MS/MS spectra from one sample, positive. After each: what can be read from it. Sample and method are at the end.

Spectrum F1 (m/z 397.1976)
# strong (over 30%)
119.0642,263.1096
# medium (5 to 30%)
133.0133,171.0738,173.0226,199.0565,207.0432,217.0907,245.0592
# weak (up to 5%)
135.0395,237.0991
Ion formula C24H29O5+; adduct and structure open. A better scan would help confirm this. Some main peaks are unassigned, so the spectrum may be mixed. Elutes at 839 s.

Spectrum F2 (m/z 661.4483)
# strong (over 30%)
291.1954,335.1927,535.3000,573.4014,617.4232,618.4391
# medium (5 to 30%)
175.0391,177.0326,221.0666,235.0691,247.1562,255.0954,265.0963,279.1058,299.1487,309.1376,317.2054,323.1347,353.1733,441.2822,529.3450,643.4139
Tentative composition C35H65O11+. A better scan would help confirm this. Elutes at 867 s.

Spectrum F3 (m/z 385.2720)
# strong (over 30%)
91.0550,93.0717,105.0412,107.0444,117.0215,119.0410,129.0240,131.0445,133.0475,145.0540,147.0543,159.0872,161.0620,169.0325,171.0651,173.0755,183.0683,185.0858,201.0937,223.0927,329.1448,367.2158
Tentative composition C25H37O3+. A better scan would help confirm this. Some main peaks are unassigned, so the spectrum may be mixed. Elutes at 917 s.

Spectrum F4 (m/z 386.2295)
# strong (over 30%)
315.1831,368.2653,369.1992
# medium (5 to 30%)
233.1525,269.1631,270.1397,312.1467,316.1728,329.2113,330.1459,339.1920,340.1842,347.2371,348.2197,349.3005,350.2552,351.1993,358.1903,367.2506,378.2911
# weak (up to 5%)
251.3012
Tentative composition C23H32NO4+. A better scan would help confirm this. Elutes at 852 s.

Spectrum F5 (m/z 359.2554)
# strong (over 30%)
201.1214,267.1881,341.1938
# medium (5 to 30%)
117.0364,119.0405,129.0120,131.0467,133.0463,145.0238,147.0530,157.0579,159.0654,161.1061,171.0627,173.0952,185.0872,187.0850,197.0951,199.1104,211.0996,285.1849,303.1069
Tentative composition C23H35O3+. Some main peaks are unassigned, so the spectrum may be mixed. Elutes at 833 s.

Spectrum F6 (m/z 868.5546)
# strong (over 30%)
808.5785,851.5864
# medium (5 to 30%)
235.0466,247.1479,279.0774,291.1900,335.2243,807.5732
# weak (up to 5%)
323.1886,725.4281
Tentative composition C43H82NO16+. A better scan would help confirm this. Some main peaks are unassigned, so the spectrum may be mixed. Elutes at 894 s.

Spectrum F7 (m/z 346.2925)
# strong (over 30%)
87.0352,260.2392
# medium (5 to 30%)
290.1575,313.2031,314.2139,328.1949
Tentative composition C19H40NO4+. A better scan would help confirm this. Some main peaks are unassigned, so the spectrum may be mixed. Elutes at 856 s.

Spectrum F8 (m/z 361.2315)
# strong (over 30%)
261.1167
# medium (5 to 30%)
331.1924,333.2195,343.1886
Tentative composition C20H34NaO4+. This ion alone may not settle the call. Some main peaks are unassigned, so the spectrum may be mixed. Elutes at 884 s.

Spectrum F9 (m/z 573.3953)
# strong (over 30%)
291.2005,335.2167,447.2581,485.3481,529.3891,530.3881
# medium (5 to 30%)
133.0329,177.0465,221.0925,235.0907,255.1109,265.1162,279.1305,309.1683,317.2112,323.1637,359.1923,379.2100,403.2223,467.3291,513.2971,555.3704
Tentative composition C31H57O9+. A better scan would help confirm this. Some main peaks are unassigned, so the spectrum may be mixed. Elutes at 880 s.

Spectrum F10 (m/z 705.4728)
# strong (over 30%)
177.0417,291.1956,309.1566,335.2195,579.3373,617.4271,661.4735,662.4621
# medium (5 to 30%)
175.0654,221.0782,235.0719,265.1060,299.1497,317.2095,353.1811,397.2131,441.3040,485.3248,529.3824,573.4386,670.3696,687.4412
Tentative composition C37H69O12+. A better scan would help confirm this. Elutes at 862 s.

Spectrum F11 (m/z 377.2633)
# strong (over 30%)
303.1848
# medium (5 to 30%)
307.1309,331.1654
Tentative composition C21H38NaO4+. A better scan would help confirm this. Some main peaks are unassigned, so the spectrum may be mixed. Elutes at 898 s.

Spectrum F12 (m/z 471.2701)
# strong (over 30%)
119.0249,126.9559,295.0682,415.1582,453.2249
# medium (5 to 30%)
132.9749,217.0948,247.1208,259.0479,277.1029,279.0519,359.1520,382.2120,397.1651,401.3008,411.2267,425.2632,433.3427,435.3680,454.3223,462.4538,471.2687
Tentative composition C28H39O6+. A better scan would help confirm this. Some main peaks are unassigned, so the spectrum may be mixed. Elutes at 897 s.

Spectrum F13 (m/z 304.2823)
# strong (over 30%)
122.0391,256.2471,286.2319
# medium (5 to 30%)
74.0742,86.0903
Tentative composition C17H38NO3+. A better scan would help confirm this. Some main peaks are unassigned, so the spectrum may be mixed. Elutes at 825 s.

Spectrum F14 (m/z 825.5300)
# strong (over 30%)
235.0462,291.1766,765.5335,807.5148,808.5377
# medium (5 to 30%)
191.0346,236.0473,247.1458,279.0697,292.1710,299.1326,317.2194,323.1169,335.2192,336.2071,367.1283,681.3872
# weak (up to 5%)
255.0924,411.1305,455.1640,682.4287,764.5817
Tentative composition C41H78NO15+. The selected precursor is its M+1 isotope peak. Elutes at 905 s.

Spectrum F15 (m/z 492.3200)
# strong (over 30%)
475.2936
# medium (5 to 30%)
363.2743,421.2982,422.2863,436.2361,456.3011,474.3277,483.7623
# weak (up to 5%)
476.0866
Tentative composition C28H47NO4P+. This ion alone may not settle the call. Elutes at 929 s.
Annotated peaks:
475.2936: C28H44O4P+ loss of NH3

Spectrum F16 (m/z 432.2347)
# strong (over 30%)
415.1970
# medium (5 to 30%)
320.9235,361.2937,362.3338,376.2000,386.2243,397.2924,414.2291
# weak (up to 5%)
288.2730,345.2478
Tentative composition C24H34NO6+. Elutes at 825 s.

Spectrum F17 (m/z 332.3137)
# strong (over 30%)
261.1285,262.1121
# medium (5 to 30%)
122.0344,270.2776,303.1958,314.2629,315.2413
Ion formula C19H42NO3+; adduct and structure open. A better scan would help confirm this. Some main peaks are unassigned, so the spectrum may be mixed. Elutes at 909 s.

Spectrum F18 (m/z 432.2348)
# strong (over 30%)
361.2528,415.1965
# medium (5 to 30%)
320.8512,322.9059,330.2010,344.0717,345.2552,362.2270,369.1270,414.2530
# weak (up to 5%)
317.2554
Tentative composition C24H34NO6+. Elutes at 889 s.

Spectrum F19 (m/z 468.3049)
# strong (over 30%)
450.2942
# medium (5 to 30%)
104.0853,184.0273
Ion formula C22H47NO7P+; adduct and structure open. Class: Glycerophospholipids. A better scan would help confirm this. Elutes at 866 s.
Annotated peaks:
450.2942: C22H45NO6P+ loss of H2O
184.0273: C8H9O3P+•

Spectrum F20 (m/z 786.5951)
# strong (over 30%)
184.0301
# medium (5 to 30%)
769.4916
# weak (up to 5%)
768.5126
Tentative composition C44H85NO8P+. Class: Glycerophospholipids. Elutes at 836 s.

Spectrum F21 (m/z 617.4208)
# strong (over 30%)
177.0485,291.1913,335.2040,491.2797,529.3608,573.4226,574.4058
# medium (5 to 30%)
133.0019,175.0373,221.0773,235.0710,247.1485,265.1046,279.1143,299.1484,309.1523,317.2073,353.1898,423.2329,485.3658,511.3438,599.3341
Ion formula C33H61O10+; adduct and structure open. A better scan would help confirm this. Elutes at 873 s.

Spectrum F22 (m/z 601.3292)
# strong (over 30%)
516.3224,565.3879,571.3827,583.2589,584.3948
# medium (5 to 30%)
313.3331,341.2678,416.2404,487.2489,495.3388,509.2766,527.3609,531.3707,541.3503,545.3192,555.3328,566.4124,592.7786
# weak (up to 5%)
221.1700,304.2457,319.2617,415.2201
Tentative composition C27H54O12P+. A better scan would help confirm this. Some main peaks are unassigned, so the spectrum may be mixed. Elutes at 885 s.

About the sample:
Organism: Homo sapiens
MS platform: LTQ Orbitrap Velos
Study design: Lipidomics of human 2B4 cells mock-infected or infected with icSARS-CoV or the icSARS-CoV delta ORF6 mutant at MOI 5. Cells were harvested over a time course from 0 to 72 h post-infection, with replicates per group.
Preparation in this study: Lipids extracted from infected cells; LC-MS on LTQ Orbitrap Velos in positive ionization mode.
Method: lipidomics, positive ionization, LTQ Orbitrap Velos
Time: 0 h post-infection
Strain: 2B4
Material: cells
Dose: MOI 5
Treatment: icSARS-CoV delta ORF6 mutant infection
Dataset: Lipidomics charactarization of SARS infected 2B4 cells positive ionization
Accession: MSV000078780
